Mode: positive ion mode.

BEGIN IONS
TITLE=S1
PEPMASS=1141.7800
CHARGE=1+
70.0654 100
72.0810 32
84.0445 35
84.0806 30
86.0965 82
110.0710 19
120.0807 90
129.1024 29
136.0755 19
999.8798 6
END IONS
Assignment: Low-mass fragments fit 136.0755 C8H10NO+, 129.1024 C6H13N2O+, 120.0807 C8H10N+, 110.0710 C5H8N3+, 86.0965 C5H12N+, 84.0806 C5H10N+, 84.0445 C4H6NO+, 72.0810 C4H10N+, 70.0654 C4H8N+. No formula scored well. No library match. It comes off at 273 s.

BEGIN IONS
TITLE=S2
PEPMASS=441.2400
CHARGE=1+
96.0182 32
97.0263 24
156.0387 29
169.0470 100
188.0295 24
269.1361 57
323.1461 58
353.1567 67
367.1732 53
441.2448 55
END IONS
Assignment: No formula scored well. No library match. It comes off at 272 s.

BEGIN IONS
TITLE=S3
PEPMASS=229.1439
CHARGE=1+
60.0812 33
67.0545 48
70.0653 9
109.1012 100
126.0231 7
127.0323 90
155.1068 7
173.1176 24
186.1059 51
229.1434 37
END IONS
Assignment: Ion C12H21O4+, likely [M+H]+ of C12H20O4; structure open. It comes off at 236 s.

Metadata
Organism or sample type: Mus musculus
Acquired on: Q Exactive
Extract: methanol-water (1:1)
Method: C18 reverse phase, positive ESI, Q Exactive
Material: uterus
Sex: female
Study: ABX 3D Mouse Plates 17-21
MassIVE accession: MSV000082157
